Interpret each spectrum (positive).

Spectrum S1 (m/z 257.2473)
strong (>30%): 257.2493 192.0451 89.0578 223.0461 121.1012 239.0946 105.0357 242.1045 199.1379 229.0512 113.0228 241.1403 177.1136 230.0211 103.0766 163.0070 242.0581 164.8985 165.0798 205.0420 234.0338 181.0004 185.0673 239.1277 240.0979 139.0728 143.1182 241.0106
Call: Tentative composition C16H33O2+. A better scan would help confirm this. Some main peaks are unassigned, so the spectrum may be mixed. Retention 67 s.

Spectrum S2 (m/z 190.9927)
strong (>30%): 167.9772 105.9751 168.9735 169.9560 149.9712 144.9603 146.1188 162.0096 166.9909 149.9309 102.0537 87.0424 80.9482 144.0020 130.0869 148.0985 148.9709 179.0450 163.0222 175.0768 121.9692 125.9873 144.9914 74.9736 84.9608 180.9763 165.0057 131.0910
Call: Formula: undetermined. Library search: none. Retention 72 s.

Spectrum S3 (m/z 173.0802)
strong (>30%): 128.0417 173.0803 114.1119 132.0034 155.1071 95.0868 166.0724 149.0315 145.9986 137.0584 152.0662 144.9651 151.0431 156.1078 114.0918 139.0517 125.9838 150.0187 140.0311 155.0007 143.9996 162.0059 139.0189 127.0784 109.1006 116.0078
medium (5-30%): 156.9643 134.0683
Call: Tentative composition C8H13O4+. The call may need more than this one scan. Some main peaks are unassigned, so the spectrum may be mixed. Retention 72 s.

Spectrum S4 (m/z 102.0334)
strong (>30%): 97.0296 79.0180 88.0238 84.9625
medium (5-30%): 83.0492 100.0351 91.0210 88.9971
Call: Formula: undetermined. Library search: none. Retention 73 s.

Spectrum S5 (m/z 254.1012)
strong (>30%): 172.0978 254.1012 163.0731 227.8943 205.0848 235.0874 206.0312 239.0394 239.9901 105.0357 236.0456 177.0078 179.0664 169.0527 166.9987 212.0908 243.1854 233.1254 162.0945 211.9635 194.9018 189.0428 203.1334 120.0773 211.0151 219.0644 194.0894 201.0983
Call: Precursor loses H2O + NH3 to 219.0644, C2H2O to 212.0908. Formula: undetermined. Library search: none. Retention 76 s.

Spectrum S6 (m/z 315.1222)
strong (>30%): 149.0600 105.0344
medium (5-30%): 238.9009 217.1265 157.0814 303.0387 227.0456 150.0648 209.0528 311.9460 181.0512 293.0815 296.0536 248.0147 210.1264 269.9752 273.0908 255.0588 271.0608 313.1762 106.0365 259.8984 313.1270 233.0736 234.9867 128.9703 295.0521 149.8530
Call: [M+H]+ of C18H18O5; a weak lead is Diethylene glycol dibenzoate, O=C(OCCOCCOC(=O)c1ccccc1)c1ccccc1 or something close to it. Some main peaks are unassigned, so the spectrum may be mixed. Retention 78 s.

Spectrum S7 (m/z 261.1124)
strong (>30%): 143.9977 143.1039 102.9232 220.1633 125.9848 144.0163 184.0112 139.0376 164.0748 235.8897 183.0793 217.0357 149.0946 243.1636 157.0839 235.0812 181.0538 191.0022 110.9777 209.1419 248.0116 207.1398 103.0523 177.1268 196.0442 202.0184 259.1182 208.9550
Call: Tentative composition C13H18NaO4+. Another ion of the same compound would help confirm this. Some main peaks are unassigned, so the spectrum may be mixed. Retention 79 s.

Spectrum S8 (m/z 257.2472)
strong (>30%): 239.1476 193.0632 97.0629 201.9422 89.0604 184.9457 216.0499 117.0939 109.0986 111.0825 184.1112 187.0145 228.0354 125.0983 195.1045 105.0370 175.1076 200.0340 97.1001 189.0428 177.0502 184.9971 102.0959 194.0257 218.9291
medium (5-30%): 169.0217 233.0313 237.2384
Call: Small ions: 97.1001 C7H13+, 89.0604 C4H9O2+. Possible markers: 89.0604 (polyethylene glycol unit). Formula: undetermined. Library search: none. Retention 82 s.

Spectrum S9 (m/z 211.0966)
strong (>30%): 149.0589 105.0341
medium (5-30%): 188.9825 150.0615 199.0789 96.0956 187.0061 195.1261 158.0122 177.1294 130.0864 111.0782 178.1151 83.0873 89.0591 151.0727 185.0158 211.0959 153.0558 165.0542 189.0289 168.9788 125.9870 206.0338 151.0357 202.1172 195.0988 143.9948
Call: Likely formula C11H14O4 ([M+H]+, ion C11H15O4+). Retention 85 s.

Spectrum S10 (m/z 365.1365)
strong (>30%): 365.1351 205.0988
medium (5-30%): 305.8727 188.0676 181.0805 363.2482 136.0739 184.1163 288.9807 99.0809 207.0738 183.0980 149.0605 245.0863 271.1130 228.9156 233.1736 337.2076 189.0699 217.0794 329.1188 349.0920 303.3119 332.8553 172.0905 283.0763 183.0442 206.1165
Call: Ion formula C20H22NaO5+; adduct and structure open. Another ion of the same compound would help confirm this. Some main peaks are unassigned, so the spectrum may be mixed. Retention 89 s.

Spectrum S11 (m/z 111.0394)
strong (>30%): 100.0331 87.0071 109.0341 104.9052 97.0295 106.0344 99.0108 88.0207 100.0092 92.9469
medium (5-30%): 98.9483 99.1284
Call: Formula: undetermined. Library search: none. Retention 90 s.

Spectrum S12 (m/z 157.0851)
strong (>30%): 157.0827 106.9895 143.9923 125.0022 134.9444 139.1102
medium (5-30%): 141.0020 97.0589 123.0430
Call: Tentative composition C6H14NaO3+. Another ion of the same compound would help confirm this. Some main peaks are unassigned, so the spectrum may be mixed. Retention 90 s.

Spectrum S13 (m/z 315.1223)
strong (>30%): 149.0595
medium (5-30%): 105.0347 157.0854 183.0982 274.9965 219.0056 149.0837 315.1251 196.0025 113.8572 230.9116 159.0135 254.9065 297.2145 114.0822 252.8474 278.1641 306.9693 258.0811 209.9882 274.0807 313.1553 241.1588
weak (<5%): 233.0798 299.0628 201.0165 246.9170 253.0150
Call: [M+H]+ of C18H18O5; a weak lead is Diethylene glycol dibenzoate, O=C(OCCOCCOC(=O)c1ccccc1)c1ccccc1 or something close to it. Retention 91 s.
Assigned peaks: m/z 105.0347 C7H5O+ | m/z 149.0595 C9H9O2+ | m/z 157.0854 C8H13O3+ | m/z 233.0798 C13H13O4+ | m/z 315.1251 C18H19O5+ precursor
Chance of each structure for C18H18O5 [M+H]+: Diethylene glycol dibenzoate, O=C(OCCOCCOC(=O)c1ccccc1)c1ccccc1: 43% | something else: 57%

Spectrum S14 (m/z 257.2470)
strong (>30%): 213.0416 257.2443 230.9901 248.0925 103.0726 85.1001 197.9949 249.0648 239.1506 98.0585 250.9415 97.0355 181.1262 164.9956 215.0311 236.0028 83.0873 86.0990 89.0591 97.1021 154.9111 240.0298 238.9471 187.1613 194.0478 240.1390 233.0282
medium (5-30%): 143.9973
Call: Small ions: 97.1021 C7H13+, 89.0591 C4H9O2+, 85.1001 C6H13+. Possible markers: 89.0591 (polyethylene glycol unit). Formula: undetermined. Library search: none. Retention 92 s.

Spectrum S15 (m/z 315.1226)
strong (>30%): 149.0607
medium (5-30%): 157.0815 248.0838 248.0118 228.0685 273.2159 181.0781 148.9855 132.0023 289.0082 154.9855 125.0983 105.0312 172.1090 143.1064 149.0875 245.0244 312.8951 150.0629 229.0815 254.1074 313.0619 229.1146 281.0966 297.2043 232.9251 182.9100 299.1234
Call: Ion formula C18H19O5+; adduct and structure open. A better scan would help confirm this. Some main peaks are unassigned, so the spectrum may be mixed. Retention 93 s.

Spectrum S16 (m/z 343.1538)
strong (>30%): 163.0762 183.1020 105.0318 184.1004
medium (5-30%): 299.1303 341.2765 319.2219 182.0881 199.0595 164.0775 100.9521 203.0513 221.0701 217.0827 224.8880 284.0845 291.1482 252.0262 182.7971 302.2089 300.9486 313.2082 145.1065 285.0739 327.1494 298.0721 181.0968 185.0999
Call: Tentative composition C20H23O5+. Some main peaks are unassigned, so the spectrum may be mixed. Retention 93 s.

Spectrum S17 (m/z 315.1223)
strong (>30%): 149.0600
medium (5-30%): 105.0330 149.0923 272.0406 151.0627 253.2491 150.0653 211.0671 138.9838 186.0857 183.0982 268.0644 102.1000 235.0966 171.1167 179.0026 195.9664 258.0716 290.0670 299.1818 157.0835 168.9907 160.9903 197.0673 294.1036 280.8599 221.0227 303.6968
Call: Tentative composition C18H19O5+. A better scan would help confirm this. Some main peaks are unassigned, so the spectrum may be mixed. Retention 94 s.

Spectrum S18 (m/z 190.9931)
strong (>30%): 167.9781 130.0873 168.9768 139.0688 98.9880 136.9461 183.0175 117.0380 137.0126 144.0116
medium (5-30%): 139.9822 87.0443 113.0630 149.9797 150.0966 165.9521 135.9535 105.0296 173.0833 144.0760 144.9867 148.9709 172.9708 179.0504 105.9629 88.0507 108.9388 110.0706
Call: Precursor loses CH2O2 to 144.9867. Formula: undetermined. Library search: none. Retention 96 s.

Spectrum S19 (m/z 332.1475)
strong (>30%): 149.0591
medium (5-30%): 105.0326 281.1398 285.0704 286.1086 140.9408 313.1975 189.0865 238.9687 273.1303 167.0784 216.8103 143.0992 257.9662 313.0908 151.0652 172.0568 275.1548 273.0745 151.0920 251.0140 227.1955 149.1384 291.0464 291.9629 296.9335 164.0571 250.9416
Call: Tentative composition C18H22NO5+. A better scan would help confirm this. Some main peaks are unassigned, so the spectrum may be mixed. Retention 96 s.

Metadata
Organism or sample type: Homo sapiens
Mass spectrometer: maXis (Bruker Daltonics maXis series)
Preparation in this study: Stool swab extraction in 96-well plates; C18 reversed-phase LC-MS/MS, positive mode, maXis QTOF.
Sample: material: human stool
Project: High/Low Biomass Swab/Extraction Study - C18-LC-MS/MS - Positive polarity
